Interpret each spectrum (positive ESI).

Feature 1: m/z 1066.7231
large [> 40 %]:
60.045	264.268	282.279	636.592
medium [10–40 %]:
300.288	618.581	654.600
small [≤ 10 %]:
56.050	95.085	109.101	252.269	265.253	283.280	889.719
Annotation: Tentative composition C55H104NO18+. RT 352 s.
Peak formulas, by exact mass: 56.050 = C3H6N+; 60.045 = C2H6NO+; 95.085 = C7H11+; 109.101 = C8H13+; 252.269 = C17H34N+; 264.268 = C18H34N+; 265.253 = C18H33O+; 282.279 = C18H36NO+; 300.288 = C18H38NO2+; 618.581 = C40H76NO3+; 636.592 = C40H78NO4+

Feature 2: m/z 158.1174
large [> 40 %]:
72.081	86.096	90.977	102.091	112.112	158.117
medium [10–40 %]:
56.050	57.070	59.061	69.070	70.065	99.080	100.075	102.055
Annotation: C8H16NO2+; most likely C8H15NO2 as [M+H]+. No structure assigned. Class: Carboxylic acids and derivatives. RT 354 s.
Peak formulas, by exact mass: 56.050 = C3H6N+; 57.070 = C4H9+; 69.070 = C5H9+ loss of C3H7NO2; 70.065 = C4H8N+ loss of C4H8O2; 72.081 = C4H10N+ loss of C4H6O2; 86.096 = C5H12N+ loss of C3H4O2; 99.080 = C6H11O+ loss of C2H5NO; 100.075 = C5H10NO+ loss of C3H6O; 102.055 = C4H8NO2+ loss of C4H8; 102.091 = C5H12NO+ loss of C3H4O; 112.112 = C7H14N+ loss of CH2O2; 158.117 = C8H16NO2+ (precursor)

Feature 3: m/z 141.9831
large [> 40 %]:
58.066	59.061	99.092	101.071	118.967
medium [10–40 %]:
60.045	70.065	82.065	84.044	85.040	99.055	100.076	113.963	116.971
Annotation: Reads as inorganic or metal-containing ion. This scan alone may not settle the call. RT 354 s.

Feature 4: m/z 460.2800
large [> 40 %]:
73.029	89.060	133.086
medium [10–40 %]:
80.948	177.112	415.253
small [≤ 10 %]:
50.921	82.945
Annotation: Fragments with one fitting formula: 133.086 C6H13O3+, 89.060 C4H9O2+, 73.029 C3H5O2+. Often a marker: 133.086 (polyethylene glycol unit), 89.060 (polyethylene glycol unit); isomers are possible. Candidate ion formulas, none certain: C25H38N3O5+ 0.50; C21H44NNaO6P+ 0.17. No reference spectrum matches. RT 356 s.

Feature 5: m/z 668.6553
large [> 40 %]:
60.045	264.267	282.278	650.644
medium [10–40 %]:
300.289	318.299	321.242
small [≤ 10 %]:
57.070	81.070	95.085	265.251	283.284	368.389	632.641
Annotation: A weak lead: Cer 42:0;O3, C42H85NO4, [M+H]+. RT 360 s.
Peak formulas, by exact mass: 57.070 = C4H9+; 60.045 = C2H6NO+; 81.070 = C6H9+; 95.085 = C7H11+; 264.267 = C18H34N+; 265.251 = C18H33O+; 282.278 = C18H36NO+; 300.289 = C18H38NO2+; 318.299 = C18H40NO3+; 368.389 = C24H50NO+; 650.644 = C42H84NO3+ loss of H2O

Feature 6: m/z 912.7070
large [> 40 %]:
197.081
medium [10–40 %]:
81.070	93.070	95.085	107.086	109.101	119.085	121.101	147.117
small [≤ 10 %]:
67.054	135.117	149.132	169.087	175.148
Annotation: C59H94NO6+; most likely C59H90O6 as [M+NH4]+. No structure assigned. RT 372 s.
Peak formulas, by exact mass: 67.054 = C5H7+; 81.070 = C6H9+; 93.070 = C7H9+; 95.085 = C7H11+; 107.086 = C8H11+; 109.101 = C8H13+; 119.085 = C9H11+; 121.101 = C9H13+; 135.117 = C10H15+; 147.117 = C11H15+; 149.132 = C11H17+; 169.087 = C9H13O3+; 175.148 = C13H19+; 197.081 = C10H13O4+

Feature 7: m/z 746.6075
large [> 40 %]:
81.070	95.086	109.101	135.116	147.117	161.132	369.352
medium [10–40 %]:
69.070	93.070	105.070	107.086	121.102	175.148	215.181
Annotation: Candidate ion formulas, none certain: C49H80NO4+ 0.56. If right, neutral C49H76O4, [M+NH4]+. Under C49H80NO4+: peaks explained: 369.352 C27H45+, 175.148 C13H19+, 161.132 C12H17+, 147.117 C11H15+, 135.116 C10H15+, 121.102 C9H13+, 109.101 C8H13+, 107.086 C8H11+, 105.070 C8H9+, 95.086 C7H11+, 93.070 C7H9+, 81.070 C6H9+, 69.070 C5H9+. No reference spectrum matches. RT 378 s.

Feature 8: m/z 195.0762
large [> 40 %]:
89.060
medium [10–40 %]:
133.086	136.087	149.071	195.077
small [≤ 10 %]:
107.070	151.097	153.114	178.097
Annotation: Tentative composition C9H11N2O3+. RT 379 s.

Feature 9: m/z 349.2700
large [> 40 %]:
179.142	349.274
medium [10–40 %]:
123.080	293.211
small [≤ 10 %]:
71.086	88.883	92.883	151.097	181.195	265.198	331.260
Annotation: Fragments with one fitting formula: 123.080 C8H11O+, 71.086 C5H11+. No confident formula. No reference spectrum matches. RT 381 s.

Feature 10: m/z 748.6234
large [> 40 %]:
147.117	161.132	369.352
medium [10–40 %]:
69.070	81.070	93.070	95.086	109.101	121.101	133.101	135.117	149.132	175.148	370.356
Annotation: Tentative composition C49H82NO4+. RT 389 s.
Peak formulas, by exact mass: 69.070 = C5H9+; 81.070 = C6H9+; 93.070 = C7H9+; 95.086 = C7H11+; 109.101 = C8H13+; 121.101 = C9H13+; 133.101 = C10H13+; 135.117 = C10H15+; 147.117 = C11H15+; 149.132 = C11H17+; 161.132 = C12H17+; 175.148 = C13H19+; 369.352 = C27H45+

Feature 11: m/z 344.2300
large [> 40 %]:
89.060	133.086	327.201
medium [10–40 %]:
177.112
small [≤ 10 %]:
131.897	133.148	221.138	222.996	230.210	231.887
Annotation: Fragments with one fitting formula: 133.086 C6H13O3+, 89.060 C4H9O2+. Often a marker: 133.086 (polyethylene glycol unit), 89.060 (polyethylene glycol unit); isomers are possible. No confident formula. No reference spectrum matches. RT 392 s.

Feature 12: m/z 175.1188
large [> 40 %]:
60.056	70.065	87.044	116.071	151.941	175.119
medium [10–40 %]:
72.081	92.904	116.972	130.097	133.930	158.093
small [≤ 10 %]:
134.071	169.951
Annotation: Likely Arginine, NC(N)=NCCCC(N)C(=O)O (C6H14N4O2, [M+H]+). RT 403 s.
Peak formulas, by exact mass: 70.065 = C4H8N+; 72.081 = C4H10N+; 87.044 = C4H7O2+ loss of C2H8N4; 116.071 = C5H10NO2+ (*CCCC(N)C(=O)O); 130.097 = C5H12N3O+ loss of CH3NO; 158.093 = C6H12N3O2+ loss of NH3; 175.119 = C6H15N4O2+ (precursor)
Ranked candidates for C6H14N4O2 [M+H]+: Arginine, NC(N)=NCCCC(N)C(=O)O, p=0.86; other, p=0.14

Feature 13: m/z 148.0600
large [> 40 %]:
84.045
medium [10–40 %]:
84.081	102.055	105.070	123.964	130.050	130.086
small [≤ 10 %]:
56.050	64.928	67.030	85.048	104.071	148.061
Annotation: [M+H]+ of C5H9NO4; probably glutamic acid, NC(CCC(=O)O)C(=O)O or a near isomer. Class: Carboxylic acids and derivatives. RT 404 s.
Peak formulas, by exact mass: 84.045 = C4H6NO+ loss of CH2O2 + H2O; 102.055 = C4H8NO2+ loss of CH2O2; 130.050 = C5H8NO3+ loss of H2O; 148.061 = C5H10NO4+ (precursor)
Ranked candidates for C5H9NO4 [M+H]+: glutamic acid, NC(CCC(=O)O)C(=O)O, p=0.48; other, p=0.52

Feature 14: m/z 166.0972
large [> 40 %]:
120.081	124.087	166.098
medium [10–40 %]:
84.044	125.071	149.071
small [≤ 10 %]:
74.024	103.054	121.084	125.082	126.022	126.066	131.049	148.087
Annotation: Ion formula C8H12N3O+; adduct and structure open. RT 404 s.
Peak formulas, by exact mass: 84.044 = C4H6NO+ loss of C4H6N2; 124.087 = C6H10N3+ loss of C2H2O; 125.071 = C6H9N2O+ loss of C2H3N; 126.066 = C5H8N3O+ loss of C3H4; 148.087 = C8H10N3+ loss of H2O; 149.071 = C8H9N2O+ loss of NH3; 166.098 = C8H12N3O+ (precursor)

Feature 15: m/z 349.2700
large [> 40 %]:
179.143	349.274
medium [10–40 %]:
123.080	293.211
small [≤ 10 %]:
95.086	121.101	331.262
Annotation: Fragments with one fitting formula: 123.080 C8H11O+, 121.101 C9H13+, 95.086 C7H11+. Candidate ion formulas, none certain: C17H37N2O5+ 0.14; C20H38NaO3+ 0.09. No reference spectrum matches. RT 406 s.

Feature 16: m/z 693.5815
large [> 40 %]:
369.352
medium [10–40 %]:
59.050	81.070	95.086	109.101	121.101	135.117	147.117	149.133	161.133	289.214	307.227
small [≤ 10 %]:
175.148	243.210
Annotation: Tentative composition C46H77O4+. RT 413 s.
Peak formulas, by exact mass: 59.050 = C3H7O+; 81.070 = C6H9+; 95.086 = C7H11+; 109.101 = C8H13+; 121.101 = C9H13+; 135.117 = C10H15+; 147.117 = C11H15+; 149.133 = C11H17+; 175.148 = C13H19+; 243.210 = C18H27+; 307.227 = C19H31O3+; 369.352 = C27H45+

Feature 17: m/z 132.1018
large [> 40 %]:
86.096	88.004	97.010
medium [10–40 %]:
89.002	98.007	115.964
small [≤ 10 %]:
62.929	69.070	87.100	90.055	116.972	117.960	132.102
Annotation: C6H14NO2+; most likely C6H13NO2 as [M+H]+. No structure assigned. Much of the strong signal is not assigned to this ion. RT 430 s.

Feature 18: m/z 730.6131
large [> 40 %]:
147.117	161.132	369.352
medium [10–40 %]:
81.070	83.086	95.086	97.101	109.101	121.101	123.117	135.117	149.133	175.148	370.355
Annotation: Candidate ion formulas, none certain: C49H80NO3+ 0.67; C42H85NO6P+ 0.11. If right, neutral C49H76O3, [M+NH4]+. Under C49H80NO3+: fragments: 369.352 C27H45+, 175.148 C13H19+, 161.132 C12H17+, 149.133 C11H17+, 147.117 C11H15+, 135.117 C10H15+, 123.117 C9H15+, 121.101 C9H13+, 109.101 C8H13+, 97.101 C7H13+, 95.086 C7H11+, 83.086 C6H11+, 81.070 C6H9+. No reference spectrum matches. RT 432 s.

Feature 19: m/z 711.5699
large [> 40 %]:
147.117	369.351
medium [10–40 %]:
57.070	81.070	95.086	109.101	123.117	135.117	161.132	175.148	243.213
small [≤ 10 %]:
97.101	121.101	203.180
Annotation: Candidate ion formulas, none certain: C49H75O3+ 0.60. If right, neutral C49H74O3, [M+H]+. Under C49H75O3+: assigned ions: 369.351 C27H45+, 203.180 C15H23+, 175.148 C13H19+, 161.132 C12H17+, 147.117 C11H15+, 135.117 C10H15+, 123.117 C9H15+, 121.101 C9H13+, 109.101 C8H13+, 97.101 C7H13+, 95.086 C7H11+, 81.070 C6H9+, 57.070 C4H9+. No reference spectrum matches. RT 450 s.

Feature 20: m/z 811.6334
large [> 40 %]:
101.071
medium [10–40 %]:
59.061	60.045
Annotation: Fragments with one fitting formula: 101.071 C4H9N2O+, 60.045 C2H6NO+, 59.061 C2H7N2+. No confident formula. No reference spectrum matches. RT 455 s.

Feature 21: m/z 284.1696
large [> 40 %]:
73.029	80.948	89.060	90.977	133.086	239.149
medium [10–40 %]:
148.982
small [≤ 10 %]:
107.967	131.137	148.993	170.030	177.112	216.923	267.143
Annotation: C11H26NO7+; most likely C11H22O7 as [M+NH4]+. No structure assigned. Class: Carboxylic acids and derivatives. RT 477 s.
Peak formulas, by exact mass: 73.029 = C3H5O2+; 89.060 = C4H9O2+; 133.086 = C6H13O3+; 170.030 = C3H8NO7+; 177.112 = C8H17O4+; 239.149 = C10H23O6+ loss of CH3NO
Ranked candidates for C11H22O7 [M+NH4]+: O=COCCOCCOCCOCCOCCO (in silico), p=0.18; other, p=0.82

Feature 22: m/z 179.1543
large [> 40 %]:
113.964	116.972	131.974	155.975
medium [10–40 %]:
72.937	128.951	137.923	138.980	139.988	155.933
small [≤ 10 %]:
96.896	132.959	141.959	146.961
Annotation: No confident formula. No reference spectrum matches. RT 493 s.

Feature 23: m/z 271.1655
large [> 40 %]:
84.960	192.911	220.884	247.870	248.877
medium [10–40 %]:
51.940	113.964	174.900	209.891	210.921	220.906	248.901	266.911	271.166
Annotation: Tentative composition C14H19N6+. This scan alone may not settle the call. Much of the strong signal is not assigned to this ion. RT 494 s.

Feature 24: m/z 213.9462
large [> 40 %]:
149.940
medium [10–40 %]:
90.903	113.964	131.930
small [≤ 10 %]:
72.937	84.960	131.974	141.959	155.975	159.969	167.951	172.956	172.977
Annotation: Reads as inorganic or metal-containing ion. RT 501 s.

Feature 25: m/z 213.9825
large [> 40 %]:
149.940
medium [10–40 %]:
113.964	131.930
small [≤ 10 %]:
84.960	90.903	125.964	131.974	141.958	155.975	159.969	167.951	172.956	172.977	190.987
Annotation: Reads as inorganic or metal-containing ion. RT 502 s.

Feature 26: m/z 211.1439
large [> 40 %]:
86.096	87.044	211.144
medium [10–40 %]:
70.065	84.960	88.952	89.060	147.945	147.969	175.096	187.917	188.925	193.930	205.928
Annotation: Ion formula C11H19N2O2+; adduct and structure open. This scan alone may not settle the call. RT 508 s.

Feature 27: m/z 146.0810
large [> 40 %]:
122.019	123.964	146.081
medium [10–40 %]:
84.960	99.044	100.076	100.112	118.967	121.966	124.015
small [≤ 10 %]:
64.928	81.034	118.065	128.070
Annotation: Tentative composition C6H12NO3+. Much of the strong signal is not assigned to this ion. RT 512 s.

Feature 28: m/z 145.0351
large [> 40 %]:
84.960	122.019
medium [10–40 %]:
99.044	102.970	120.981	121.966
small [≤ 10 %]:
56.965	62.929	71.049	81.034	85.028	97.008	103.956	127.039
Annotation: Fragments with one fitting formula: 99.044 C5H7O2+. No confident formula. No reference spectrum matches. RT 512 s.

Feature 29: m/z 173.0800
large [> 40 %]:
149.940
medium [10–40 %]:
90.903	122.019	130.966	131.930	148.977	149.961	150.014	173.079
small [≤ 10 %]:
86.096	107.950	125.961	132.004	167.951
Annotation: Tentative composition C8H13O4+. The call may need more than this one scan. Much of the strong signal is not assigned to this ion. RT 516 s.

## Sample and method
Source given for the study: environmental samples
Instrument: Q Exactive
Preparation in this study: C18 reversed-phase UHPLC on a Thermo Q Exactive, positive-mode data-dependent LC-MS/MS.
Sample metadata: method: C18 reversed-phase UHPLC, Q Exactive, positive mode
Study: EMP 500 Metabolomics
Tags: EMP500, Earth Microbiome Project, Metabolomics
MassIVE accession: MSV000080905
